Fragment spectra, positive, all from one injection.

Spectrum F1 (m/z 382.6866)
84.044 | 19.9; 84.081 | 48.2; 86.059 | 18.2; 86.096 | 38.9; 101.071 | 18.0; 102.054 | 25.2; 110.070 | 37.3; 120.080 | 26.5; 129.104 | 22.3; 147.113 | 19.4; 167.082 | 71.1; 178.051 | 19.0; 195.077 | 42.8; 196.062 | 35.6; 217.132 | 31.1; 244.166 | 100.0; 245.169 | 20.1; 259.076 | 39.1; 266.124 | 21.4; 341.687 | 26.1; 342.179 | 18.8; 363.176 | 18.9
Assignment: Small ions: 102.054 C4H8NO2+, 101.071 C4H9N2O+, 86.096 C5H12N+, 86.059 C4H8NO+, 84.081 C5H10N+. Commonly read as 86.096 (leucine or isoleucine immonium), 84.081 (lysine or pipecolate immonium), though other structures fit. tR 2.2 min.

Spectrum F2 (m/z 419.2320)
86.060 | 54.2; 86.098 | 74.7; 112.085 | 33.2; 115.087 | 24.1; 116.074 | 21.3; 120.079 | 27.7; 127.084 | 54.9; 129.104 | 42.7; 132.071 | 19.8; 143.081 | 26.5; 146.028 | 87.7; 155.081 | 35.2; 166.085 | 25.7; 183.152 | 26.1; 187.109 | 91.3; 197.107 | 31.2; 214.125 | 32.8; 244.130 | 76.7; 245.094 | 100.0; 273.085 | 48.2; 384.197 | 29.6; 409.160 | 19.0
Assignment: Small ions: 115.087 C5H11N2O+, 86.060 C4H8NO+. tR 2.1 min.

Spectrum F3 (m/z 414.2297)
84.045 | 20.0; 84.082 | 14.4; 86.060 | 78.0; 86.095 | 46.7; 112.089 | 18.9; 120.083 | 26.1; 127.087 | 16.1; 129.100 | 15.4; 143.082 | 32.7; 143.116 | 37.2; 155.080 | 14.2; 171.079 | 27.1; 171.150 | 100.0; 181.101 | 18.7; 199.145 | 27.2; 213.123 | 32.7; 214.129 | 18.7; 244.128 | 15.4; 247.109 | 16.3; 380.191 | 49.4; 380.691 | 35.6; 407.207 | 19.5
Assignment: Small ions: 171.150 C9H19N2O+, 127.087 C6H11N2O+, 86.060 C4H8NO+, 84.082 C5H10N+, 84.045 C4H6NO+. Commonly read as 84.045 (glutamate or glutamine fragment), though other structures fit. tR 2.1 min.

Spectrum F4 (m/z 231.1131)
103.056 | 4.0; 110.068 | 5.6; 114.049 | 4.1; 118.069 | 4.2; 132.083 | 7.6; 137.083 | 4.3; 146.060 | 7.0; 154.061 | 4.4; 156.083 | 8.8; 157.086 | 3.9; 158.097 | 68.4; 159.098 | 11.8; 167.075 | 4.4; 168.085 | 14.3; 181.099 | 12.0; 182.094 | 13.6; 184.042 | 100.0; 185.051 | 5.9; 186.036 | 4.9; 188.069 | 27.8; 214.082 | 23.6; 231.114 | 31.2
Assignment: Likely formula C13H14N2O2 ([M+H]+, ion C13H15N2O2+). Some main peaks are unassigned, so the spectrum may be mixed. tR 2.2 min.

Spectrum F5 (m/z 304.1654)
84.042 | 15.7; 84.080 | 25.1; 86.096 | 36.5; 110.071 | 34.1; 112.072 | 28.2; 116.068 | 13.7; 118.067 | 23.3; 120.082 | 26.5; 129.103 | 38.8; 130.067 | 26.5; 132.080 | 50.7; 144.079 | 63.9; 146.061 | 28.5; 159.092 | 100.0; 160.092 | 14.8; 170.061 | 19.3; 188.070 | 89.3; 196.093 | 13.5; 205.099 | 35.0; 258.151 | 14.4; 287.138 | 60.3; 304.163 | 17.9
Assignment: Tentatively tryptophylvaline, CC(C)C(NC(=O)C(N)Cc1c[nH]c2ccccc12)C(=O)O or a related isomer (C16H21N3O3, [M+H]+). Likely class: Carboxylic acids and derivatives. tR 2.2 min.
Peaks:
84.080 C5H10N+
86.096 C5H12N+
110.071 C5H8N3+
129.103 C6H13N2O+
132.080 C9H10N+
146.061 C9H8NO+
159.092 C10H11N2+
188.070 C11H10NO2+
287.138 C16H19N2O3+ (loss of NH3)
304.163 C16H22N3O3+ (precursor)
Chance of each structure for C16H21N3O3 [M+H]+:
tryptophylvaline, CC(C)C(NC(=O)C(N)Cc1c[nH]c2ccccc12)C(=O)O, p=0.52
Val-trp, CC(C)C(N)C(=O)NC(Cc1c[nH]c2ccccc12)C(=O)O, p=0.11
not listed, p=0.37

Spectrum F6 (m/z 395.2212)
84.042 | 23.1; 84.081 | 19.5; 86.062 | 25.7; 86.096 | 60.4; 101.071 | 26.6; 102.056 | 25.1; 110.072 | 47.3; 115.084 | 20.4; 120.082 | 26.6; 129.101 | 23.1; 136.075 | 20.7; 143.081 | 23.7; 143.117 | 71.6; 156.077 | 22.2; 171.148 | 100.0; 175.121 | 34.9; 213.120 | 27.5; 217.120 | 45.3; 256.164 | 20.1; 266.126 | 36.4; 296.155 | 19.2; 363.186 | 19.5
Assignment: Small ions: 101.071 C4H9N2O+, 86.096 C5H12N+, 84.081 C5H10N+. Commonly read as 86.096 (leucine or isoleucine immonium), 84.081 (lysine or pipecolate immonium), though other structures fit. tR 2.1 min.

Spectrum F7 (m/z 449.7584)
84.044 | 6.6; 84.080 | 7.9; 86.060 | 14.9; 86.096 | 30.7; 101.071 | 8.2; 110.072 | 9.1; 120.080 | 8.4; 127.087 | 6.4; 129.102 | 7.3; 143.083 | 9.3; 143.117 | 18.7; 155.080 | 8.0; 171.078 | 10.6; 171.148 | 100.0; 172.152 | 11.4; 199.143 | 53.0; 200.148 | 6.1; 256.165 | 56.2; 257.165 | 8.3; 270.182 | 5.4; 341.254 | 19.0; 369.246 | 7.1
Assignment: Small ions: 127.087 C6H11N2O+, 101.071 C4H9N2O+, 86.096 C5H12N+, 86.060 C4H8NO+, 84.080 C5H10N+. Commonly read as 86.096 (leucine or isoleucine immonium), though other structures fit. tR 2.2 min.

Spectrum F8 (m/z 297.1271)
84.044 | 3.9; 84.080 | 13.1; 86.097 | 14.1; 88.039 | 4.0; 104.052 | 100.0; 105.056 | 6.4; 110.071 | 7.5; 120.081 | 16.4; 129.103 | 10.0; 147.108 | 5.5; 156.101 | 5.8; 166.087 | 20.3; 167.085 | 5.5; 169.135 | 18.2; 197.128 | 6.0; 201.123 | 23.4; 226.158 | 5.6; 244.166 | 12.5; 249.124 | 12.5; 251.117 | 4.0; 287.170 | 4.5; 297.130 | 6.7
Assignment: Likely formula C14H20N2O3S ([M+H]+, ion C14H21N2O3S+). Likely class: Carboxylic acids and derivatives. A better scan would help confirm this. tR 2.3 min.
Peaks:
84.080 C5H10N+
86.097 C5H12N+
88.039 C3H6NO2+
104.052 C4H10NS+
129.103 C6H13N2O+
156.101 C8H14NO2+
197.128 C10H17N2O2+ (loss of C4H4OS)
201.123 C9H17N2O3+ (loss of C5H4S)
249.124 C13H17N2O3+ (loss of CH4S)
297.130 C14H21N2O3S+ (precursor)

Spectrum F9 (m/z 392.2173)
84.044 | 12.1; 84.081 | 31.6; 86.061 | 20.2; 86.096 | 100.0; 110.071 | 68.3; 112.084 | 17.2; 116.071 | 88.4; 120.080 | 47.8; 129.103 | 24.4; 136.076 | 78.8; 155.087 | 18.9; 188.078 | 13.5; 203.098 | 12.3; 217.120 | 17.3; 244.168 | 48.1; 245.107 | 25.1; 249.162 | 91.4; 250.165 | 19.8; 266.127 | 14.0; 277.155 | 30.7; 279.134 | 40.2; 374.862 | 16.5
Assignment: Tentative composition C20H30N3O5+. tR 2.2 min.
Peaks:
84.044 C4H6NO+
84.081 C5H10N+
86.096 C5H12N+
110.071 C5H8N3+
116.071 C5H10NO2+
129.103 C6H13N2O+
136.076 C8H10NO+
217.120 C12H15N3O+•
244.168 C16H22NO+
245.107 C17H13N2+
249.162 C19H21+
266.127 C13H18N2O4+•
277.155 C15H21N2O3+
279.134 C14H19N2O4+
Chance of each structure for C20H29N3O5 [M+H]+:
Leu-Tyr-Pro, CC(C)CC(N)C(=O)NC(Cc1ccc(O)cc1)C(=O)N1CCCC1C(=O)O, p=0.18
Ile-Tyr-Pro, CCC(C)C(N)C(=O)NC(Cc1ccc(O)cc1)C(=O)N1CCCC1C(=O)O, p=0.10
Tyr-Ile-Pro, CCC(C)C(NC(=O)C(N)Cc1ccc(O)cc1)C(=O)N1CCCC1C(=O)O, p=0.03
not listed, p=0.69

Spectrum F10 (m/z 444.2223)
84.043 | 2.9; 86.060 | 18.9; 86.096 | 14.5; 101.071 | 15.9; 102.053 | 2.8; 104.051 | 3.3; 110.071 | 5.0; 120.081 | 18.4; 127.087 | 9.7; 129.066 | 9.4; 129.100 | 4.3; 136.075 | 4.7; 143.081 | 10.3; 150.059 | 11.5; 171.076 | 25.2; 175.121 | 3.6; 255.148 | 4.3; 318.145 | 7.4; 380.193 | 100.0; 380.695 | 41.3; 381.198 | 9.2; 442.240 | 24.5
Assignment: Small ions: 101.071 C4H9N2O+, 86.096 C5H12N+, 86.060 C4H8NO+. tR 2.2 min.

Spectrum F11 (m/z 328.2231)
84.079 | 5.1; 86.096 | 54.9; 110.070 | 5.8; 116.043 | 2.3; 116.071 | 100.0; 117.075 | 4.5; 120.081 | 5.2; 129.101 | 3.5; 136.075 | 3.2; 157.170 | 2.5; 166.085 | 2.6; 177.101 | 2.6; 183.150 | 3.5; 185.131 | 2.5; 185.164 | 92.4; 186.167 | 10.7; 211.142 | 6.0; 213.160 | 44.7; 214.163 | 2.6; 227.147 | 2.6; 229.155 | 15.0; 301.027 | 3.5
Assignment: Tentatively Leu-Val-Pro, CC(C)CC(N)C(=O)NC(C(=O)N1CCCC1C(=O)O)C(C)C or a related isomer (C16H29N3O4, [M+H]+). Likely class: Carboxylic acids and derivatives. tR 2.1 min.
Peaks:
86.096 C5H12N+
110.070 C5H8N3+
116.071 C5H10NO2+
185.164 C10H21N2O+
211.142 C11H19N2O2+
213.160 C11H21N2O2+
229.155 C11H21N2O3+ (loss of C5H9NO)
Chance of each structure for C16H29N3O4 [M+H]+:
Ile-Val-Pro, CCC(C)C(N)C(=O)NC(C(=O)N1CCCC1C(=O)O)C(C)C, p=0.10
Val-Ile-Pro, CCC(C)C(NC(=O)C(N)C(C)C)C(=O)N1CCCC1C(=O)O, p=0.08
Leu-Val-Pro, CC(C)CC(N)C(=O)NC(C(=O)N1CCCC1C(=O)O)C(C)C, p=0.06
Val-Leu-Pro, CC(C)CC(NC(=O)C(N)C(C)C)C(=O)N1CCCC1C(=O)O, p=0.04
not listed, p=0.72

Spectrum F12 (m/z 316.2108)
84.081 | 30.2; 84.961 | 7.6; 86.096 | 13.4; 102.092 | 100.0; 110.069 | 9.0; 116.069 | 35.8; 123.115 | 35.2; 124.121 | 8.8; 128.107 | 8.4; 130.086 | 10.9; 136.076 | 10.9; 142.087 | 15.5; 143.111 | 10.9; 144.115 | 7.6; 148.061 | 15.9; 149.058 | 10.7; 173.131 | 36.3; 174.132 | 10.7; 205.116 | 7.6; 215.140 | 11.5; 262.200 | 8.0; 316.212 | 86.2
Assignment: Likely formula C16H29NO5 ([M+H]+, ion C16H30NO5+). A better scan would help confirm this. tR 2.1 min.
Peaks:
84.081 C5H10N+
86.096 C5H12N+
102.092 C5H12NO+
128.107 C7H14NO+
130.086 C6H12NO2+
136.076 C8H10NO+
142.087 C7H12NO2+
148.061 C5H10NO4+
149.058 C9H9O2+
173.131 C13H17+
262.200 C13H28NO4+ (loss of C3H2O)
316.212 C16H30NO5+ (precursor)
Chance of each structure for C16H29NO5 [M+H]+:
COC(=O)CCC(=O)OCCN1C(C)(C)CC(O)CC1(C)C, p=0.08
CC1(C)CC(OC(=O)CCCC(=O)O)CC(C)(C)N1CCO (in silico), p=0.03
COC(=O)CCC(=O)OC1CC(C)(C)N(CCO)C(C)(C)C1 (in silico), p=0.03
not listed, p=0.86

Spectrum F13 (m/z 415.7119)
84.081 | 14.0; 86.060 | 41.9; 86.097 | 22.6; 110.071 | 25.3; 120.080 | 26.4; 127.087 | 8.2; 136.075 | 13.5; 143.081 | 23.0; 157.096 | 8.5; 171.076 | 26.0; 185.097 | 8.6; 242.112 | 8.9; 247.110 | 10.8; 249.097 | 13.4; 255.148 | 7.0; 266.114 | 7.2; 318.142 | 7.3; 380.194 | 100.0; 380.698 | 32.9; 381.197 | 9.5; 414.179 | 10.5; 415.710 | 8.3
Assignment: Small ions: 143.081 C6H11N2O2+, 127.087 C6H11N2O+, 86.097 C5H12N+, 86.060 C4H8NO+, 84.081 C5H10N+. Commonly read as 86.097 (leucine or isoleucine immonium), though other structures fit. tR 2.2 min.

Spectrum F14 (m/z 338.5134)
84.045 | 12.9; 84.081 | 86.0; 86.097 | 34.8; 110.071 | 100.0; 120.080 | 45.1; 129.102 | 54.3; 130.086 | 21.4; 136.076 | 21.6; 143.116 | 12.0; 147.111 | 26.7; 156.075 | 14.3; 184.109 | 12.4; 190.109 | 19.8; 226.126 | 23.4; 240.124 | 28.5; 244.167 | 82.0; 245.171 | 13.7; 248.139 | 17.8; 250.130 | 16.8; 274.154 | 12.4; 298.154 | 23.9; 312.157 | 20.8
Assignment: Small ions: 86.097 C5H12N+, 84.081 C5H10N+, 84.045 C4H6NO+. Commonly read as 86.097 (leucine or isoleucine immonium), 84.081 (lysine or pipecolate immonium), though other structures fit. tR 2.2 min.

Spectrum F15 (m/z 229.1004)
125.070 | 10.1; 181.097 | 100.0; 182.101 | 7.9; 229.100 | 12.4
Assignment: Tentatively cyclo(methionylpropyl), CSCCC1NC(=O)C2CCCN2C1=O or a related isomer (C10H16N2O2S, [M+H]+). tR 2.1 min.
Peaks:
125.070 C6H9N2O+
181.097 C9H13N2O2+ (loss of CH4S)
229.100 C10H17N2O2S+ (precursor)
Chance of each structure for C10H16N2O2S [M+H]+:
cyclo(methionylpropyl), CSCCC1NC(=O)C2CCCN2C1=O, p=0.60
not listed, p=0.40

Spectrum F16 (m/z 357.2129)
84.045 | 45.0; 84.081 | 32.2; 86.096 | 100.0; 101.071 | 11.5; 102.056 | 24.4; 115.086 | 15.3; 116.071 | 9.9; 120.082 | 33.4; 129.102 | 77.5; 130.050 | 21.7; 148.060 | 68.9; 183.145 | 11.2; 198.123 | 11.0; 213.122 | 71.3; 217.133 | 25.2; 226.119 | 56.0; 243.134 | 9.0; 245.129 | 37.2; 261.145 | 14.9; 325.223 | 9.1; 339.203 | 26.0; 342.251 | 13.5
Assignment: Likely formula C16H28N4O5 ([M+H]+, ion C16H29N4O5+). tR 2.3 min.
Peaks:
84.045 C4H6NO+
84.081 C5H10N+
86.096 C5H12N+
101.071 C4H9N2O+
102.056 C4H8NO2+
115.086 C5H11N2O+
116.071 C5H10NO2+
129.102 C6H13N2O+
130.050 C5H8NO3+
148.060 C5H10NO4+
198.123 C9H16N3O2+
213.122 C10H17N2O3+
217.133 C13H17N2O+
226.119 C10H16N3O3+
243.134 C11H19N2O4+
245.129 C14H17N2O2+
261.145 C11H21N2O5+ (loss of C5H8N2)
339.203 C16H27N4O4+ (loss of H2O)

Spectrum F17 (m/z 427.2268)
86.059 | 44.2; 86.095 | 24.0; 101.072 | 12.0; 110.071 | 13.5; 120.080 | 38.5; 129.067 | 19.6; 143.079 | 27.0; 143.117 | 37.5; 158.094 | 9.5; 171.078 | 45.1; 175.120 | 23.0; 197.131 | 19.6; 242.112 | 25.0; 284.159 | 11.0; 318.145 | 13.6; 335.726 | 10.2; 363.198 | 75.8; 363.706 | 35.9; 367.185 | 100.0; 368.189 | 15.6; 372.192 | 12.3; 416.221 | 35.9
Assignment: Small ions: 101.072 C4H9N2O+, 86.095 C5H12N+, 86.059 C4H8NO+. Commonly read as 86.095 (leucine or isoleucine immonium), though other structures fit. tR 2.1 min.

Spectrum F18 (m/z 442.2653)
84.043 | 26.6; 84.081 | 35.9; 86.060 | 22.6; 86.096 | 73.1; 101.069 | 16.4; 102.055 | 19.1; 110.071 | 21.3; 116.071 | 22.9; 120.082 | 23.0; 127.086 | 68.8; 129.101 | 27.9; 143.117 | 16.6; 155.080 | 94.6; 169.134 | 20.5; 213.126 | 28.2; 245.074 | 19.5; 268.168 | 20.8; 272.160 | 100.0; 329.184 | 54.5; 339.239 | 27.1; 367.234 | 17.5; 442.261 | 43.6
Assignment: Tentative composition C20H36N5O6+. tR 2.3 min.
Peaks:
84.081 C5H10N+
86.060 C4H8NO+
86.096 C5H12N+
102.055 C4H8NO2+
110.071 C5H8N3+
116.071 C5H10NO2+
127.086 C6H11N2O+
129.101 C6H13N2O+
169.134 C9H17N2O+
245.074 C7H11N5O5+•
268.168 C18H22NO+
272.160 C12H22N3O4+
339.239 C17H31N4O3+
367.234 C18H31N4O4+ (loss of C2H5NO2)
442.261 C20H36N5O6+ (precursor)
Chance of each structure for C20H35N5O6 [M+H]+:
CC(C)CC(N)C(=O)N1CCCC1C(=O)NCC(=O)NC(C(=O)NCC(=O)O)C(C)C, p=0.13
CCC(C)C(N)C(=O)NCC(=O)N1CCCC1C(=O)NCC(=O)NC(C(=O)O)C(C)C (in silico), p=0.05
not listed, p=0.82

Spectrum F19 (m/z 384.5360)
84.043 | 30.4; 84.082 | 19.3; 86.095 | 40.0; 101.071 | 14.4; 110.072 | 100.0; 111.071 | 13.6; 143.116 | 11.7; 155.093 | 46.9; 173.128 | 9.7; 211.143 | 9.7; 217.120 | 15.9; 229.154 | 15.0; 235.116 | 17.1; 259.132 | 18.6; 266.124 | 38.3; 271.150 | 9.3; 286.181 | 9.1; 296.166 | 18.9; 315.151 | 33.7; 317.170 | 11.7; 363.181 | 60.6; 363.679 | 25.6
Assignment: Small ions: 101.071 C4H9N2O+. tR 2.1 min.

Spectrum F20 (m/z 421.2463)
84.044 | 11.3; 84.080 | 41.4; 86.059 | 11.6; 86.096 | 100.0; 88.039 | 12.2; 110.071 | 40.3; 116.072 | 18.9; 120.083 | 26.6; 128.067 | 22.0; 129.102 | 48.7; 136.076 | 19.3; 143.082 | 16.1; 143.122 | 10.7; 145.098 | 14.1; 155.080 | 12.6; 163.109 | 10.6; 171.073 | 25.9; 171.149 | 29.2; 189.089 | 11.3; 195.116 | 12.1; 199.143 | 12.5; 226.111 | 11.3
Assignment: Small ions: 88.039 C3H6NO2+, 86.096 C5H12N+, 86.059 C4H8NO+, 84.080 C5H10N+, 84.044 C4H6NO+. Commonly read as 86.096 (leucine or isoleucine immonium), 84.080 (lysine or pipecolate immonium), though other structures fit. tR 2.3 min.

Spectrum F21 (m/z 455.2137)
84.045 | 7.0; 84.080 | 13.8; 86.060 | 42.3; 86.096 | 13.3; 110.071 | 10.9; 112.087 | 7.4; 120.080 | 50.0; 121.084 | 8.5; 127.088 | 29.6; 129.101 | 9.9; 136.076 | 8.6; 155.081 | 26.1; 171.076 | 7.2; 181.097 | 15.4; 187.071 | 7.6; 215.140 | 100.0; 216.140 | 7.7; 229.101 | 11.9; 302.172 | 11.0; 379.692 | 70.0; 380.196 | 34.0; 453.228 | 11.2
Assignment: Tentative composition C20H31N4O8+. A better scan would help confirm this. tR 2.2 min.
Peaks:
84.045 C4H6NO+
84.080 C5H10N+
86.060 C4H8NO+
86.096 C5H12N+
110.071 C5H8N3+
112.087 C5H10N3+
127.088 C6H11N2O+
136.076 C8H10NO+
155.081 C7H11N2O2+
171.076 C7H11N2O3+
181.097 C9H13N2O2+
187.071 C7H11N2O4+
215.140 C10H19N2O3+
216.140 C14H18NO+
302.172 C13H24N3O5+
380.196 C19H28N2O6+•

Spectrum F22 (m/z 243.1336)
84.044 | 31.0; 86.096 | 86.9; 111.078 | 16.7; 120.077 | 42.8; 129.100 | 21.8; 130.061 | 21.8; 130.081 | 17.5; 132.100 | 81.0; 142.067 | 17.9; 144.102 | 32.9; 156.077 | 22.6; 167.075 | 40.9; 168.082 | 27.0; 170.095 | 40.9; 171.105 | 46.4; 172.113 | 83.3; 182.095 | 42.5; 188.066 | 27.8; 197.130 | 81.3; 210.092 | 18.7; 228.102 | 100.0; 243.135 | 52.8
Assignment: Ion formula C11H19N2O4+; adduct and structure open. A better scan would help confirm this. Some main peaks are unassigned, so the spectrum may be mixed. tR 2.3 min.

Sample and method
Study organism: Homo sapiens
MS platform: maXis
Method: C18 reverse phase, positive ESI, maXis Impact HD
Medium: reinforced clostridial medium
Extract: SPE, 100% methanol elution
Strain: Prevotella nigrescens F0103
Setting: anaerobic
Material: culture supernatant
Data set: HMP cultures full set
